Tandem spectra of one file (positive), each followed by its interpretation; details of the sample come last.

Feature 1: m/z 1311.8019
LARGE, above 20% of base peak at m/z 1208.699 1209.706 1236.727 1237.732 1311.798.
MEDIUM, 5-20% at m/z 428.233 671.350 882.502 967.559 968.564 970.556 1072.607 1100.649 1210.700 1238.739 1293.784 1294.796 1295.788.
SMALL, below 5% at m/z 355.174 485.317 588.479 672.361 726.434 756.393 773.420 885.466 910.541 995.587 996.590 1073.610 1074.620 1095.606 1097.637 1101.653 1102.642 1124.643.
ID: Tentative composition C64H107N14O15+. This scan alone may not settle the call. Elutes at 9.9 min.
Candidates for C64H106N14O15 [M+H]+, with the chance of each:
  CCCCCCCCCC(=O)NC(C)(C)C(=O)N1CCCC1C(=O)NC(Cc1ccccc1)C(=O)NC(C)(C)C(=O)NC(CCC(N)=O)C(=O)NC(CCC(N)=O)C(=O)NC(C)(C)C(=O)NC(C)(C)C(=O)NC(CCC(N)=O)C(=O)NC(C)C(=O)NC(CO)CC(C)C (0.28)
  none of these (0.72)
Annotated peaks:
  m/z 1095.606 C54H83N10O14+
  m/z 1208.699 C59H94N13O14+
  m/z 1210.700 C60H96N11O15+
  m/z 1237.732 C60H97N14O14+
  m/z 1238.739 C62H100N11O15+
  m/z 1293.784 C64H105N14O14+
  m/z 1294.796 C64H106N14O14+•
  m/z 1295.788 C64H105N13O15+•
  m/z 1311.798 C64H107N14O15+ (precursor)

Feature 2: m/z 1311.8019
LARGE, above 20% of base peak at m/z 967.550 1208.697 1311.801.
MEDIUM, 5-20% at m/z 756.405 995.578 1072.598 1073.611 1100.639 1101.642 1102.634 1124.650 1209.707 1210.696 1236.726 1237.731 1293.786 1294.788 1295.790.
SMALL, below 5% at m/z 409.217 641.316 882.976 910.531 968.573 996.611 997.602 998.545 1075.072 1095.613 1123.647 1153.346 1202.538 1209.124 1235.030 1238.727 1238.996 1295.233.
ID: Tentative composition C64H107N14O15+. This scan alone may not settle the call. Elutes at 9.9 min.
Candidates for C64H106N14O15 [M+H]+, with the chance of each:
  CCCCCCCCCC(=O)NC(C)(C)C(=O)N1CCCC1C(=O)NC(Cc1ccccc1)C(=O)NC(C)(C)C(=O)NC(CCC(N)=O)C(=O)NC(CCC(N)=O)C(=O)NC(C)(C)C(=O)NC(C)(C)C(=O)NC(CCC(N)=O)C(=O)NC(C)C(=O)NC(CO)CC(C)C (0.28)
  none of these (0.72)
Annotated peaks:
  m/z 1210.696 C59H94N12O15+•
  m/z 1237.731 C60H97N14O14+
  m/z 1293.786 C64H105N14O14+
  m/z 1295.790 C64H105N13O15+•
  m/z 1311.801 C64H107N14O15+ (precursor)

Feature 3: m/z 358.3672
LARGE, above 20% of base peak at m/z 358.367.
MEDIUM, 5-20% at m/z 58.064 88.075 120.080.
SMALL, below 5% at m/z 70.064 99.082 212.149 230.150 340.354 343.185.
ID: Composition C22H48NO2+; not identified further. Elutes at 10.3 min.

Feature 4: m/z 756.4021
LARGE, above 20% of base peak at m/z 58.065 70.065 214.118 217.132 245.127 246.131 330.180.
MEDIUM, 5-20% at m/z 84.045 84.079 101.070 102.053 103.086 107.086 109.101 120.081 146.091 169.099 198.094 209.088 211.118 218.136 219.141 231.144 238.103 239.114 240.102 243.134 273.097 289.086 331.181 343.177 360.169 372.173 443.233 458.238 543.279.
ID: By mass alone: 146.091 C5H12N3O2+, 120.081 C8H10N+, 109.101 C8H13+, 107.086 C8H11+, 103.086 C4H11N2O+, 84.045 C4H6NO+, 70.065 C4H8N+, 58.065 C3H8N+. No confident formula. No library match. Elutes at 9.9 min.

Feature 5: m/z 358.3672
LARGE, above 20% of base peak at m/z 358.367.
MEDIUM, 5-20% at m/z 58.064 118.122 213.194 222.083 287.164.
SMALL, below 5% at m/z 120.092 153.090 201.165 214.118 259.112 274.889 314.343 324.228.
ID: Tentative composition C22H48NO2+. Elutes at 10.3 min.

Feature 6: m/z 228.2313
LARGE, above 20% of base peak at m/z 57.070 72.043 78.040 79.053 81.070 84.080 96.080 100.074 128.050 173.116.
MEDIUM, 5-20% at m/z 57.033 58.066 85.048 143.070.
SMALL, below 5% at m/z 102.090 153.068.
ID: Tentative composition C14H30NO+. Elutes at 10.4 min.

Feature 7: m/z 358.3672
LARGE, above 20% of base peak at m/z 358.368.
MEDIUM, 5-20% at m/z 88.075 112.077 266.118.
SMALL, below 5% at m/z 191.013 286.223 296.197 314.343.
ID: Composition C22H48NO2+; not identified further. Elutes at 10.3 min.

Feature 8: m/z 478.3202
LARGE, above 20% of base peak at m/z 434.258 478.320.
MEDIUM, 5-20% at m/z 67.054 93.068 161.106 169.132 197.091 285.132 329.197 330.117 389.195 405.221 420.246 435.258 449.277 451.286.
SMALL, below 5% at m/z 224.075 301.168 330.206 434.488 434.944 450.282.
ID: Tentative composition C33H40N3+. This scan alone may not settle the call. Elutes at 10.1 min.

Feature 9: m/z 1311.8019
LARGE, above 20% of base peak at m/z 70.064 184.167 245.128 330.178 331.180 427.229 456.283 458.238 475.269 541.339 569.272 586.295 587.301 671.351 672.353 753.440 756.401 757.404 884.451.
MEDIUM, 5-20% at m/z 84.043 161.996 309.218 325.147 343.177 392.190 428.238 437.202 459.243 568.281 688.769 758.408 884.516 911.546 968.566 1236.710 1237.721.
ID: Tentative composition C64H107N14O15+. This scan alone may not settle the call. Elutes at 9.9 min.

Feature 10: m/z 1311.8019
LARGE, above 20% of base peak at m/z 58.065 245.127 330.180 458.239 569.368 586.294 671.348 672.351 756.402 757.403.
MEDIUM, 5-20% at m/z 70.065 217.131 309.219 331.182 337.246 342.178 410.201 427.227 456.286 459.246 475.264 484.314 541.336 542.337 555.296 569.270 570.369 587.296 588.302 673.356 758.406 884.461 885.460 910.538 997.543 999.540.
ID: Tentative composition C64H107N14O15+. This scan alone may not settle the call. Some main peaks are unassigned, so the spectrum may be mixed. Elutes at 9.9 min.

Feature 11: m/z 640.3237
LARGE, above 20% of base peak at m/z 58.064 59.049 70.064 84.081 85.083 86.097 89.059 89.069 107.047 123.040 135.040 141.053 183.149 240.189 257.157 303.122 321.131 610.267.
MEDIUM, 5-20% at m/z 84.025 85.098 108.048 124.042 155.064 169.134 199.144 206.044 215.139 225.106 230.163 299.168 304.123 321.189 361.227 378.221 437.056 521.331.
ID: By mass alone: 169.134 C9H17N2O+, 89.059 C4H9O2+, 86.097 C5H12N+, 84.081 C5H10N+, 70.064 C4H8N+, 59.049 C3H7O+, 58.064 C3H8N+. No confident formula. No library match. Elutes at 10.4 min.

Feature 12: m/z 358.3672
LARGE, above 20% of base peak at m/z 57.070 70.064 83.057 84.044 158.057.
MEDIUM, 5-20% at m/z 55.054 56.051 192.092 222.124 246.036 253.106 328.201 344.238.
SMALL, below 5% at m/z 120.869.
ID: Composition C22H48NO2+; not identified further. Elutes at 10.2 min.

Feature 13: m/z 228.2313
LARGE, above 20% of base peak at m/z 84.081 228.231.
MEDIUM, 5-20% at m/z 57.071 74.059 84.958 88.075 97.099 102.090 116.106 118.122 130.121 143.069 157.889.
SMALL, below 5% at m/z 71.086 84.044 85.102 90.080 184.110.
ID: C14H30NO+; most likely C14H29NO as [M+H]+. No structure assigned. Elutes at 10.4 min.
Candidates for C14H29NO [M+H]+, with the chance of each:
  Tetradecanamide, CCCCCCCCCCCCCC(N)=O (0.44)
  N-heptylheptanamide, CCCCCCCNC(=O)CCCCCC (0.05)
  NN-Dimethyllauramide, CCCCCCCCCCCC(=O)N(C)C (0.05)
  none of these (0.46)
Annotated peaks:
  m/z 57.071 C4H9+
  m/z 71.086 C5H11+
  m/z 84.081 C5H10N+
  m/z 88.075 C4H10NO+
  m/z 118.122 C6H16NO+
  m/z 228.231 C14H30NO+ (precursor)

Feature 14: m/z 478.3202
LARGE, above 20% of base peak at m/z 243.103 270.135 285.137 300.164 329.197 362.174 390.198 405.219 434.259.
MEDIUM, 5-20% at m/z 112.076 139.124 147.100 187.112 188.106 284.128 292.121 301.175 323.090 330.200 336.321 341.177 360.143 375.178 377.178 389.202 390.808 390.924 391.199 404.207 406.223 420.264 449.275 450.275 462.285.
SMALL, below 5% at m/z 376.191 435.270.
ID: Tentative composition C33H40N3+. Elutes at 10.1 min.

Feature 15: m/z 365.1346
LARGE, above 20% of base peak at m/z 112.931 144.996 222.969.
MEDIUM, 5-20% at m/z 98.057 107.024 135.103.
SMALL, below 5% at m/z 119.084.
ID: Tentative composition C20H22NaO5+. This scan alone may not settle the call. Some main peaks are unassigned, so the spectrum may be mixed. Elutes at 10.0 min.

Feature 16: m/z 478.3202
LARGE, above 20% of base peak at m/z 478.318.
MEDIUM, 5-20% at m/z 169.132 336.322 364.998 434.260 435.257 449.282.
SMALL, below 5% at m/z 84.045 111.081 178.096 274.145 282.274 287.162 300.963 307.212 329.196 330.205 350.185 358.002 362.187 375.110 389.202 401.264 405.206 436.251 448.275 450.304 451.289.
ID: C33H40N3+; most likely C33H39N3 as [M+H]+. No structure assigned. Elutes at 10.0 min.

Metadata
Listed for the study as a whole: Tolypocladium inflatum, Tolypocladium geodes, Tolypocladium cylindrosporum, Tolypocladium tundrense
Mass spectrometer: 6545 Q-TOF LC/MS
Preparation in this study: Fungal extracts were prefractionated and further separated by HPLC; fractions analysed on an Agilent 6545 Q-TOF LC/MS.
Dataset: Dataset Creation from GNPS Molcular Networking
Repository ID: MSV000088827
